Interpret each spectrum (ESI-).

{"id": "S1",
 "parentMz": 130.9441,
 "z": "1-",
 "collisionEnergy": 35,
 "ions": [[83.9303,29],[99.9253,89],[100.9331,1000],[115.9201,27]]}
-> Reads as inorganic or metal-containing ion. Estimated probability 0.80. tR 663 s.

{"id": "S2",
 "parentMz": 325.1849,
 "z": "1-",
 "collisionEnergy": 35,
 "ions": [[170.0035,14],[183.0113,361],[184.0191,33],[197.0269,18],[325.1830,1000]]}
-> [M-H]- of C18H30O3S; a weak lead is 4-dodecan-6-ylbenzenesulfonic acid, CCCCCCC(CCCCC)c1ccc(S(=O)(=O)O)cc1 or something close to it. Class: Benzene and substituted derivatives. Estimated probability 0.52. tR 652 s.
Chance of each structure for C18H30O3S [M-H]-: 4-dodecan-3-ylbenzenesulfonic acid, CCCCCCCCCC(CC)c1ccc(S(=O)(=O)O)cc1 (30%) | 4-dodecan-2-ylbenzenesulfonic acid, CCCCCCCCCCC(C)c1ccc(S(=O)(=O)O)cc1 (9%) | 4-dodecan-6-ylbenzenesulfonic acid, CCCCCCC(CCCCC)c1ccc(S(=O)(=O)O)cc1 (3%) | 4-(4,6,8-trimethylnonan-3-yl)benzenesulfonic acid, CCC(c1ccc(S(=O)(=O)O)cc1)C(C)CC(C)CC(C)C (3%) | other (55%)
Peak formulas, by exact mass: 183.0113 C8H7O3S- | 197.0269 C9H9O3S- | 325.1830 C18H29O3S- precursor

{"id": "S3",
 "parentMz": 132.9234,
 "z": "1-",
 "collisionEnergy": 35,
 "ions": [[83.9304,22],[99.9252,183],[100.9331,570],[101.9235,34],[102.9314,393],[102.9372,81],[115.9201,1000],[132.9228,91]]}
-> Reads as inorganic or metal-containing ion. Estimated probability 0.80. tR 653 s.

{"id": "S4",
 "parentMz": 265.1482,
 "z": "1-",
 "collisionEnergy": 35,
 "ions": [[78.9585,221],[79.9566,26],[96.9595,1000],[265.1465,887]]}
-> Likely Dodecyl sulfate, CCCCCCCCCCCCOS(=O)(=O)O or a close isomer (C12H26O4S, [M-H]-). Class: Organic sulfuric acids and derivatives. Estimated probability 0.90. tR 662 s.
Chance of each structure for C12H26O4S [M-H]-: Dodecyl sulfate, CCCCCCCCCCCCOS(=O)(=O)O (90%) | other (10%)
Peak formulas, by exact mass: 96.9595 HO4S- | 265.1465 C12H25O4S- precursor

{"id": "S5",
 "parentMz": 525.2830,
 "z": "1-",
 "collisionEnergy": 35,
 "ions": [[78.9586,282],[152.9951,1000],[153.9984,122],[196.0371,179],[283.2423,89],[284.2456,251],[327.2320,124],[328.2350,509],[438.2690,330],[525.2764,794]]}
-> Tentatively the lipid LPE 22:6 (C27H44NO7P, [M-H]-). The selected precursor is its M+1 isotope peak. Estimated probability 0.55. tR 653 s.

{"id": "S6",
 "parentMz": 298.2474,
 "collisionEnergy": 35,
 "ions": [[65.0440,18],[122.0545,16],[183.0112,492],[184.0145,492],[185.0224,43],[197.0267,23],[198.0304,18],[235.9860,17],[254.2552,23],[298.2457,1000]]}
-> Ion formula C18H33O3-; adduct and structure open. The selected precursor is its M+1 isotope peak. tR 652 s.

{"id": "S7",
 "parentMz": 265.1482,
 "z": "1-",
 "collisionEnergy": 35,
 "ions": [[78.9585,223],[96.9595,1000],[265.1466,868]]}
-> Likely Dodecyl sulfate, CCCCCCCCCCCCOS(=O)(=O)O or a close isomer (C12H26O4S, [M-H]-). Class: Organic sulfuric acids and derivatives. Estimated probability 0.90. tR 657 s.
Chance of each structure for C12H26O4S [M-H]-: Dodecyl sulfate, CCCCCCCCCCCCOS(=O)(=O)O (90%) | other (10%)
Peak formulas, by exact mass: 96.9595 HO4S- | 265.1466 C12H25O4S- precursor

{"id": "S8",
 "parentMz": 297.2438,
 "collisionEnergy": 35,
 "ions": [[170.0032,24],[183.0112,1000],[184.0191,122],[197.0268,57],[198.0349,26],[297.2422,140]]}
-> Ion C18H33O3-, likely [M-H]- of C18H34O3; structure open. The spectrum may be mixed. tR 660 s.

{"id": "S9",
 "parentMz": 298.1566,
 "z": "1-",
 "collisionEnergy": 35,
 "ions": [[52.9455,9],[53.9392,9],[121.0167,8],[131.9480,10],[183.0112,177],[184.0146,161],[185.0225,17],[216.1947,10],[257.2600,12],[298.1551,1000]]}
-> Ion C16H25O3S-, likely [M-H]- of C16H26O3S; structure open. Class: Benzene and substituted derivatives. The selected precursor is its M+1 isotope peak. Estimated probability 0.93. tR 662 s.

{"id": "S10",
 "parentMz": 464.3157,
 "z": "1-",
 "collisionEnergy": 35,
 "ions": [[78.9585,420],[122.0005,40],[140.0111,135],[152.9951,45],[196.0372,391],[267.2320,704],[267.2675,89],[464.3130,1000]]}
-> Ion C23H47NO6P-, likely [M-H]- of C23H48NO6P; structure open. Class: Glycerophospholipids. Estimated probability 0.98. tR 655 s.
Peak formulas, by exact mass: 78.9585 O3P- | 122.0005 C2H5NO3P- | 140.0111 C2H7NO4P- | 152.9951 C3H6O5P- | 196.0372 C5H11NO5P- | 267.2320 C17H31O2- | 267.2675 C18H35O- | 464.3130 C23H47NO6P- precursor

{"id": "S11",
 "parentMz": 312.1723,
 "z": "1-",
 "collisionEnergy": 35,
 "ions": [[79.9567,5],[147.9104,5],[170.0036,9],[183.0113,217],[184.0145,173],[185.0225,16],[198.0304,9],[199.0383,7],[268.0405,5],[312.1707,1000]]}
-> Ion C17H27O3S-, likely [M-H]- of C17H28O3S; structure open. Class: Benzene and substituted derivatives. The selected precursor is its M+1 isotope peak. Estimated probability 0.93. tR 659 s.

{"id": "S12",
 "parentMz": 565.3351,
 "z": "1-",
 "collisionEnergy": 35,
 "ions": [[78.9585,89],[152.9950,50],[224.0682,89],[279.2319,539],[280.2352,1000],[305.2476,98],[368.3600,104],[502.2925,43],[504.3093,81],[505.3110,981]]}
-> Ion formula C27H51NO9P-; adduct and structure open. The selected precursor is its M+1 isotope peak. tR 657 s.

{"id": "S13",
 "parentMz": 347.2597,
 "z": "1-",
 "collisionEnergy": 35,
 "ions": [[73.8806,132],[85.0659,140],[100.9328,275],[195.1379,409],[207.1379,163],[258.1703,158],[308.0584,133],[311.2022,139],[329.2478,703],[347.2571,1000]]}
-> Tentatively the lipid FA 22:4;O (C22H36O3, [M-H]-). Estimated probability 0.66. tR 655 s.
Peak formulas, by exact mass: 85.0659 C5H9O- | 195.1379 C12H19O2- | 207.1379 C13H19O2- | 329.2478 C22H33O2- | 347.2571 C22H35O3- precursor

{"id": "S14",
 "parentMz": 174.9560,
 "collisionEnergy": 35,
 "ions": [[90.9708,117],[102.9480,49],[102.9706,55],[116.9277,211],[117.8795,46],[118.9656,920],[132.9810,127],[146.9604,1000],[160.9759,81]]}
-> Probably not a sample metabolite as such: calcium adduct ion, CaC3H3O6-. Estimated probability 0.89. tR 658 s.

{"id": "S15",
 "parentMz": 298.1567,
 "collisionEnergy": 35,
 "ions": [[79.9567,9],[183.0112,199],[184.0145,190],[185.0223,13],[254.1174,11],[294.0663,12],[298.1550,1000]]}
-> Ion C16H25O3S-, likely [M-H]- of C16H26O3S; structure open. Class: Benzene and substituted derivatives. The selected precursor is its M+1 isotope peak. Estimated probability 0.93. tR 657 s.

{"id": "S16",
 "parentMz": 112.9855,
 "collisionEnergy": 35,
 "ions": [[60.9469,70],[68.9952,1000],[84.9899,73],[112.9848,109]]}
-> [M-H]- of C2HF3O2; best candidate, uncertain: Trifluoroacetic acid, O=C(O)C(F)(F)F. Class: Carboxylic acids and derivatives. Estimated probability 0.51. tR 663 s.
Chance of each structure for C2HF3O2 [M-H]-: Trifluoroacetic acid, O=C(O)C(F)(F)F (51%) | 2,2-difluoro-2-hydroxyacetyl fluoride, O=C(F)C(O)(F)F (18%) | difluoromethyl carbonofluoridate, O=C(F)OC(F)F (3%) | other (28%)
Peak formulas, by exact mass: 68.9952 CF3- | 84.9899 CF3O- | 112.9848 C2F3O2- precursor

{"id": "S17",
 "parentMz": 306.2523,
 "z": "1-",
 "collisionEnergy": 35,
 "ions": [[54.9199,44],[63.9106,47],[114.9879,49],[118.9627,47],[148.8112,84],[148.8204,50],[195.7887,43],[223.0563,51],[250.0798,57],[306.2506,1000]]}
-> Ion formula C20H33O2-; adduct and structure open. The selected precursor is its M+1 isotope peak. tR 661 s.

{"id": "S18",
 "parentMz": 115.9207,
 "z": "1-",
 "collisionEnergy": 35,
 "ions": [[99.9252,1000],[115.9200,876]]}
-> Reads as inorganic or metal-containing ion. A better scan would help confirm this. Estimated probability 0.78. tR 659 s.

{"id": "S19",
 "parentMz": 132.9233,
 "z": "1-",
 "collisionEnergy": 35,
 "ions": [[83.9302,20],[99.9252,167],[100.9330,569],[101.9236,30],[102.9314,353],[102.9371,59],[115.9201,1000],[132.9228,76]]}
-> Reads as inorganic or metal-containing ion. Estimated probability 0.80. tR 659 s.

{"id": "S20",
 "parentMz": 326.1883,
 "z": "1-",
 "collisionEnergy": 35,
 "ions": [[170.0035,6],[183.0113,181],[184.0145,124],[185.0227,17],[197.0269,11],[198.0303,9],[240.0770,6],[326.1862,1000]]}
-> [M-H]- of C18H30O3S; a weak lead is 4-dodecan-6-ylbenzenesulfonic acid, CCCCCCC(CCCCC)c1ccc(S(=O)(=O)O)cc1 or something close to it. Class: Benzene and substituted derivatives. The selected precursor is its M+1 isotope peak. Estimated probability 0.51. tR 653 s.

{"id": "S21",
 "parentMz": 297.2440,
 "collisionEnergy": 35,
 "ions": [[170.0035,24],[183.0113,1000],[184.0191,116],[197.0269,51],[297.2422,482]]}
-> Ion C18H33O3-, likely [M-H]- of C18H34O3; structure open. The spectrum may be mixed. tR 655 s.

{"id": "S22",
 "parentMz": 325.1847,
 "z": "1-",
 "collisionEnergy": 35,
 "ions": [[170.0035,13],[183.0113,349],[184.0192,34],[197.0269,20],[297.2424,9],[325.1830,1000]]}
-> [M-H]- of C18H30O3S; a weak lead is 4-dodecan-6-ylbenzenesulfonic acid, CCCCCCC(CCCCC)c1ccc(S(=O)(=O)O)cc1 or something close to it. Class: Benzene and substituted derivatives. Estimated probability 0.52. tR 662 s.
Chance of each structure for C18H30O3S [M-H]-: 4-dodecan-3-ylbenzenesulfonic acid, CCCCCCCCCC(CC)c1ccc(S(=O)(=O)O)cc1 (30%) | 4-dodecan-2-ylbenzenesulfonic acid, CCCCCCCCCCC(C)c1ccc(S(=O)(=O)O)cc1 (9%) | 4-dodecan-6-ylbenzenesulfonic acid, CCCCCCC(CCCCC)c1ccc(S(=O)(=O)O)cc1 (3%) | 4-(4,6,8-trimethylnonan-3-yl)benzenesulfonic acid, CCC(c1ccc(S(=O)(=O)O)cc1)C(C)CC(C)CC(C)C (3%) | other (55%)
Peak formulas, by exact mass: 183.0113 C8H7O3S- | 197.0269 C9H9O3S- | 325.1830 C18H29O3S- precursor

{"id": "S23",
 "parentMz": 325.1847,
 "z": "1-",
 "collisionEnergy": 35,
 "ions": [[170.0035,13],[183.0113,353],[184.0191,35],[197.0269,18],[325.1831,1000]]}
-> [M-H]- of C18H30O3S; a weak lead is 4-dodecan-6-ylbenzenesulfonic acid, CCCCCCC(CCCCC)c1ccc(S(=O)(=O)O)cc1 or something close to it. Class: Benzene and substituted derivatives. Estimated probability 0.52. tR 657 s.
Chance of each structure for C18H30O3S [M-H]-: 4-dodecan-3-ylbenzenesulfonic acid, CCCCCCCCCC(CC)c1ccc(S(=O)(=O)O)cc1 (30%) | 4-dodecan-2-ylbenzenesulfonic acid, CCCCCCCCCCC(C)c1ccc(S(=O)(=O)O)cc1 (9%) | 4-dodecan-6-ylbenzenesulfonic acid, CCCCCCC(CCCCC)c1ccc(S(=O)(=O)O)cc1 (3%) | 4-(4,6,8-trimethylnonan-3-yl)benzenesulfonic acid, CCC(c1ccc(S(=O)(=O)O)cc1)C(C)CC(C)CC(C)C (3%) | other (55%)
Peak formulas, by exact mass: 183.0113 C8H7O3S- | 197.0269 C9H9O3S- | 325.1831 C18H29O3S- precursor

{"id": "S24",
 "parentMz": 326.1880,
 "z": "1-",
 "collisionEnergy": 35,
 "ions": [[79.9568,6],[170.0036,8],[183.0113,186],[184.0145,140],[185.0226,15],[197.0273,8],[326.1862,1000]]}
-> [M-H]- of C18H30O3S; a weak lead is 4-dodecan-6-ylbenzenesulfonic acid, CCCCCCC(CCCCC)c1ccc(S(=O)(=O)O)cc1 or something close to it. Class: Benzene and substituted derivatives. The selected precursor is its M+1 isotope peak. Estimated probability 0.51. tR 663 s.

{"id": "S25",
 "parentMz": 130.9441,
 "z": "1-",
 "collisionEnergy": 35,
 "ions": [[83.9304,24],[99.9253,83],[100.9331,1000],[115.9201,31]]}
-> Reads as inorganic or metal-containing ion. Estimated probability 0.80. tR 653 s.

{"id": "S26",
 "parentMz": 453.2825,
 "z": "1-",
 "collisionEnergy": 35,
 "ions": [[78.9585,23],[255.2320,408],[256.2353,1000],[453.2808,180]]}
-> Ion formula C21H43NO7P-; adduct and structure open. The selected precursor is its M+1 isotope peak. tR 659 s.

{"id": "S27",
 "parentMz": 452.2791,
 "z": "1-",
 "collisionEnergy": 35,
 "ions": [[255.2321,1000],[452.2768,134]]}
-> Tentatively the lipid LPE 16:0 (C21H44NO7P, [M-H]-). Estimated probability 0.67. tR 656 s.
Peak formulas, by exact mass: 255.2321 C16H31O2- | 452.2768 C21H43NO7P- precursor

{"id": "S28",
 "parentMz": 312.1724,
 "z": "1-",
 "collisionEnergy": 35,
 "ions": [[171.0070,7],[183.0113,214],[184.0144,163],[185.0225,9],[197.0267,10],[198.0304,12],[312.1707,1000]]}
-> Ion C17H27O3S-, likely [M-H]- of C17H28O3S; structure open. Class: Benzene and substituted derivatives. The selected precursor is its M+1 isotope peak. Estimated probability 0.93. tR 663 s.

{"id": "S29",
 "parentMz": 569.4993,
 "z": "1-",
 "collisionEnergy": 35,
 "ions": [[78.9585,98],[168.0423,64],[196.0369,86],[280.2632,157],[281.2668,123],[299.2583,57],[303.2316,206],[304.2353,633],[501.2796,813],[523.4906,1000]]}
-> Ion formula C34H66NO5-; adduct and structure open. The selected precursor is its M+1 isotope peak. tR 652 s.

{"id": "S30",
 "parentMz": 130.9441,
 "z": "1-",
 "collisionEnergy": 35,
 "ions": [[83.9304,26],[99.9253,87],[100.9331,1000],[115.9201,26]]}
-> Reads as inorganic or metal-containing ion. Estimated probability 0.80. tR 658 s.

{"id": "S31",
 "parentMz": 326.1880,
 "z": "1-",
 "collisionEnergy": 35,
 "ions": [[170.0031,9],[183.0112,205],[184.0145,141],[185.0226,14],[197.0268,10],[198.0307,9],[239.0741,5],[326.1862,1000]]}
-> [M-H]- of C18H30O3S; a weak lead is 4-dodecan-6-ylbenzenesulfonic acid, CCCCCCC(CCCCC)c1ccc(S(=O)(=O)O)cc1 or something close to it. Class: Benzene and substituted derivatives. The selected precursor is its M+1 isotope peak. Estimated probability 0.51. tR 658 s.

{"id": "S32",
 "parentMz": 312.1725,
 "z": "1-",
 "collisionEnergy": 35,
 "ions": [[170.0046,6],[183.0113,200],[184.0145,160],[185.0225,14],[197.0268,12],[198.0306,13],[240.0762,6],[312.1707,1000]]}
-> Ion C17H27O3S-, likely [M-H]- of C17H28O3S; structure open. Class: Benzene and substituted derivatives. The selected precursor is its M+1 isotope peak. Estimated probability 0.93. tR 653 s.

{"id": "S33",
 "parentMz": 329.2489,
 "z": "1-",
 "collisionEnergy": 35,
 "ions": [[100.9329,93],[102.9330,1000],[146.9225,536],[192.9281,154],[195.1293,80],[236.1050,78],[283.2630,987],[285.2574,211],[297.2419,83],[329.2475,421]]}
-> Best ion formula, uncertain: C22H33O2-. Some main peaks are unassigned, so the spectrum may be mixed. tR 657 s.

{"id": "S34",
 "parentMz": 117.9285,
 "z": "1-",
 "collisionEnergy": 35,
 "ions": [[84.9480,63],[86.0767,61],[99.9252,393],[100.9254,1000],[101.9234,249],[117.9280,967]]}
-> Reads as inorganic or metal-containing ion. A better scan would help confirm this. Estimated probability 0.78. tR 660 s.

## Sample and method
Organism or sample type: Homo sapiens
Mass spectrometer: Thermo Fusion Tribrid Orbitrap
Preparation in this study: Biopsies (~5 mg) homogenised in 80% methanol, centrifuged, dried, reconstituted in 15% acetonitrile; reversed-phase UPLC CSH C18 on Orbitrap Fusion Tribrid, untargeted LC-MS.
Run details: clinical group: ulcerative colitis; treatment: after FMT-AID; material: colon biopsy; sample source: Biopsy; chromatography: Reversed phase; ACQUITY UPLC CSH C18 (100 x 1 mm, 1.7 um)
Study: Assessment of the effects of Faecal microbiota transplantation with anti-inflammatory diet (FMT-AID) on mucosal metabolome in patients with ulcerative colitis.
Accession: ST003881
